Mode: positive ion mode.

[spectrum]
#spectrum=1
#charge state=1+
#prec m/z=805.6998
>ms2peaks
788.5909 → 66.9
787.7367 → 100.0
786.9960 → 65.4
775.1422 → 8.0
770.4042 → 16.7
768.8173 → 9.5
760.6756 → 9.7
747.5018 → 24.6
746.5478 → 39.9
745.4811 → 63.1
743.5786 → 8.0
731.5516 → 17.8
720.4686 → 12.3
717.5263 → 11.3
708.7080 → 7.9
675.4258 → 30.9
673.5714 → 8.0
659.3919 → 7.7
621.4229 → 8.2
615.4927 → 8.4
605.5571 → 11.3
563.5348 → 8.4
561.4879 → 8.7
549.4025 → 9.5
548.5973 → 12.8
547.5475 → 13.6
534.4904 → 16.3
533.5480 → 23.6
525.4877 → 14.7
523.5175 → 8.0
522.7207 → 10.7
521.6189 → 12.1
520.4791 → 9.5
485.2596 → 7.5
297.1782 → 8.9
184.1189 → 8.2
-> Best ion formula, uncertain: C49H93N2O6+. This ion alone may not settle the call. Elutes at 26.2 min.

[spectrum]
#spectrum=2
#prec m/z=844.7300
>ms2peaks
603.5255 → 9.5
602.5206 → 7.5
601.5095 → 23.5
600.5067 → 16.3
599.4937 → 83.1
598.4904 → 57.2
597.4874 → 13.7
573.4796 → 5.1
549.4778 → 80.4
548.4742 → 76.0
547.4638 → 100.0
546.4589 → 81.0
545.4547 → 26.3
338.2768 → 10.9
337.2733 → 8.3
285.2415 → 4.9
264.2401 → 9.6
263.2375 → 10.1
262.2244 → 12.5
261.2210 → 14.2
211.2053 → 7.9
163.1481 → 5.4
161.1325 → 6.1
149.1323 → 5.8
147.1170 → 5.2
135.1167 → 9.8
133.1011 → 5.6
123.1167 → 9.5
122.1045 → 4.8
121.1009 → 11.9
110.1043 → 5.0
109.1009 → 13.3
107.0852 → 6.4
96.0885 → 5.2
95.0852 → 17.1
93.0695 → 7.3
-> Best ion formula, uncertain: C53H96NO6+. The selected precursor is its M+2 isotope peak. Elutes at 26.4 min.

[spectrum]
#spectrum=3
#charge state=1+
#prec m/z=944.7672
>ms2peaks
927.8281 → 45.5
909.8233 → 3.5
647.5616 → 25.6
623.5482 → 6.1
601.5389 → 4.1 "C36H73O6+"
599.5490 → 100.0
597.6947 → 3.8
337.3285 → 3.6
311.2747 → 3.3
293.2526 → 2.1
-> Composition C61H102NO6+; not identified further. A better scan would help confirm this. Elutes at 26.5 min.

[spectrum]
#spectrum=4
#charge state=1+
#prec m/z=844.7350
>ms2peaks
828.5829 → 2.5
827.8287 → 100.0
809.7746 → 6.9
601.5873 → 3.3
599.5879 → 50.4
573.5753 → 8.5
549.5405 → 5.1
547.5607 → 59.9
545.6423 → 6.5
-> Composition C53H98NO6+; not identified further. A better scan would help confirm this. Elutes at 26.8 min.

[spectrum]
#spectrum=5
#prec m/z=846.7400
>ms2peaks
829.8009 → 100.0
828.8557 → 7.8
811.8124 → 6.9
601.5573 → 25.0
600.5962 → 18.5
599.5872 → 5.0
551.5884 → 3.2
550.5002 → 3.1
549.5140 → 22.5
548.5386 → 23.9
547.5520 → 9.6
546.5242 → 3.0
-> Best ion formula, uncertain: C53H98NO6+. The selected precursor is its M+2 isotope peak. Elutes at 26.8 min.

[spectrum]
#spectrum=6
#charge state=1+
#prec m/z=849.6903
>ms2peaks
849.6920 → 100.0 "C53H94NaO6+ (precursor)"
622.4879 → 3.5
621.4843 → 13.6 "C39H66NaO4+"
600.5065 → 2.9
599.5028 → 10.4 "C39H67O4+"
595.4686 → 0.9
573.4857 → 0.7
571.4678 → 1.2 "C35H64NaO4+"
570.4567 → 5.1
569.4531 → 21.3
567.4390 → 1.2
549.4849 → 1.0
548.4745 → 4.3
547.4714 → 18.5 "C35H63O4+"
545.4552 → 1.0 "C35H61O4+"
303.2289 → 1.4 "C18H32NaO2+"
263.2365 → 2.3 "C18H31O+"
211.2054 → 1.0 "C14H27O+"
135.1166 → 0.5
123.1165 → 1.0 "C9H15+"
121.1009 → 0.6
109.1009 → 1.2 "C8H13+"
95.0851 → 1.7 "C7H11+"
-> Best ion formula, uncertain: C53H94NaO6+. Elutes at 26.8 min.

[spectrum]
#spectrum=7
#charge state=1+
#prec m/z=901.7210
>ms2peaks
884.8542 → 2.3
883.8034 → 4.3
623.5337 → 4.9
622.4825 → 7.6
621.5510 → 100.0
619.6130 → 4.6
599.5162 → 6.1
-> Composition C57H98NaO6+; not identified further. A better scan would help confirm this. Elutes at 26.9 min.

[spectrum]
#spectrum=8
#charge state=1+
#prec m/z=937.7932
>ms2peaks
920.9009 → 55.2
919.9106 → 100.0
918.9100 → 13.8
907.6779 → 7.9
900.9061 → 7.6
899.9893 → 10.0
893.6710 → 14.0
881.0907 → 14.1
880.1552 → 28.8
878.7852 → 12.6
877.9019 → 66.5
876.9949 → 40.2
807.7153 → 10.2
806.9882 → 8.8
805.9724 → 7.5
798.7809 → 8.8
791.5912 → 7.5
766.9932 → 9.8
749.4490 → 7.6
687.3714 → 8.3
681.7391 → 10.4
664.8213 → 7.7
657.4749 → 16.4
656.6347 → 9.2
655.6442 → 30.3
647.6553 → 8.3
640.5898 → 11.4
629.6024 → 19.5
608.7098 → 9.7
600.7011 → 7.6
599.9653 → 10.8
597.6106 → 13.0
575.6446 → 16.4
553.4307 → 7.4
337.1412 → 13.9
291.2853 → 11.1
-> Best ion formula, uncertain: C59H105N2O6+. This ion alone may not settle the call. Elutes at 26.9 min.

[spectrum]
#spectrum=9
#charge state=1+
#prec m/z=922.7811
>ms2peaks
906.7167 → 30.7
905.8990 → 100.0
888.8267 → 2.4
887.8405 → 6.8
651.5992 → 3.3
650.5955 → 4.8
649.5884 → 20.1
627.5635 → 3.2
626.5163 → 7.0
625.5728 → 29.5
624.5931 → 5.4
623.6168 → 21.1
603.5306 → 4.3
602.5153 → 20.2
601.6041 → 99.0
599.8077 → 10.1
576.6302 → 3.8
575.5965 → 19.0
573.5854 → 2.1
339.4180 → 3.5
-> Best ion formula, uncertain: C59H104NO6+. Elutes at 27.1 min.

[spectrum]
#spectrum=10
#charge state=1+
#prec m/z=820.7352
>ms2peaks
803.8610 → 15.7
603.6329 → 42.8
575.6201 → 3.9
549.5789 → 4.2
522.2839 → 2.1
521.5660 → 100.0 "C36H73O+"
-> Best ion formula, uncertain: C51H98NO6+. Elutes at 27.2 min.

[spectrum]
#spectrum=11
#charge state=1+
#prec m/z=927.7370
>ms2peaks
909.9087 → 9.1
671.5543 → 9.0 "C41H76NaO5+"
648.6110 → 10.3
647.6080 → 69.8 "C44H80NaO+"
646.6050 → 11.4
645.6044 → 68.8
624.6093 → 13.5
623.6089 → 100.0
604.6161 → 5.6
601.6414 → 5.6
597.5587 → 5.6
-> Ion C59H100NaO6+, likely [M+Na]+ of C59H100O6; structure open. Class: Glycerolipids. A better scan would help confirm this. Elutes at 27.2 min.

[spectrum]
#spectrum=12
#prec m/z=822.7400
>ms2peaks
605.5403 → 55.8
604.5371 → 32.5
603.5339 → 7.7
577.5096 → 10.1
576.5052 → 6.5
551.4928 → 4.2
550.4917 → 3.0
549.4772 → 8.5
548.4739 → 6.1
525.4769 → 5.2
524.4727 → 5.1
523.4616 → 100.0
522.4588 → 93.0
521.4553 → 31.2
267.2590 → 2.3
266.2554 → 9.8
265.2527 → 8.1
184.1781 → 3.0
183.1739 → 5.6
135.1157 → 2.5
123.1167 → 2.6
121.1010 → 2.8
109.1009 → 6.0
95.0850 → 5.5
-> Best ion formula, uncertain: C51H98NO6+. The selected precursor is its M+2 isotope peak. Elutes at 27.2 min.

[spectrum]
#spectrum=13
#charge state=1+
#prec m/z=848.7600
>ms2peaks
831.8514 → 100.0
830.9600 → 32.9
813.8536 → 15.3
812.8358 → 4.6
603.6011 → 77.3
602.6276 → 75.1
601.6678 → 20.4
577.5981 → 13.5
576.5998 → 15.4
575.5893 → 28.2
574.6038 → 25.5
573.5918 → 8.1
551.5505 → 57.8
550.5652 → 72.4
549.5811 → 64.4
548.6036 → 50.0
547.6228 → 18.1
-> Best ion formula, uncertain: C53H100NO6+. The selected precursor is its M+2 isotope peak. Elutes at 27.3 min.

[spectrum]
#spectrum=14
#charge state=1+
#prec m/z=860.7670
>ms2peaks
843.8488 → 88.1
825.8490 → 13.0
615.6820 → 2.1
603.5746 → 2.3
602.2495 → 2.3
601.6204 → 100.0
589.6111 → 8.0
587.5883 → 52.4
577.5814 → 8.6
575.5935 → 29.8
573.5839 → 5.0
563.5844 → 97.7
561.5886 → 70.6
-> Best ion formula, uncertain: C54H102NO6+. A better scan would help confirm this. Elutes at 27.5 min.

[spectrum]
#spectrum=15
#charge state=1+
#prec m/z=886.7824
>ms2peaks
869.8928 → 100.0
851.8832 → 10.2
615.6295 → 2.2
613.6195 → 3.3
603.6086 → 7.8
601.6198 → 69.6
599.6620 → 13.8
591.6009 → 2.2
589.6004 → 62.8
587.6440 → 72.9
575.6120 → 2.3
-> Best ion formula, uncertain: C56H104NO6+. Elutes at 27.5 min.

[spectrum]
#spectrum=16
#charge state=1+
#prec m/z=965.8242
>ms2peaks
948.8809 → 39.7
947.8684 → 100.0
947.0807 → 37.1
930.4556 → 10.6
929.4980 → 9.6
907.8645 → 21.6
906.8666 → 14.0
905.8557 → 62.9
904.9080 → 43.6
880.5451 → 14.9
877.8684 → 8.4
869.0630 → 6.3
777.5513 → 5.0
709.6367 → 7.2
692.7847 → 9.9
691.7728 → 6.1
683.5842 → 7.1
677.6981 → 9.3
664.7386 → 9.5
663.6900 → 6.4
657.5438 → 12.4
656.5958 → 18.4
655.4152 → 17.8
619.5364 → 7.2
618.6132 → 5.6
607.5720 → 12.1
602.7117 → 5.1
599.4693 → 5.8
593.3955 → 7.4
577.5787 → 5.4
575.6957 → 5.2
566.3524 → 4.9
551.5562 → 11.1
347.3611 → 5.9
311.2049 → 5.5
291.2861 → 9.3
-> Best ion formula, uncertain: C61H109N2O6+. This ion alone may not settle the call. Elutes at 27.6 min.

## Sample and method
Sample origin: Homo sapiens
Mass spectrometer: LTQ Velos ETD
Preparation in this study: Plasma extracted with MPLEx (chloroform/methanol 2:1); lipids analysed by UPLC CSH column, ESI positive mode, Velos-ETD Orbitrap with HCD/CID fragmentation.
Method: LC-MS/MS lipidomics, positive mode
Material: blood plasma
Dataset: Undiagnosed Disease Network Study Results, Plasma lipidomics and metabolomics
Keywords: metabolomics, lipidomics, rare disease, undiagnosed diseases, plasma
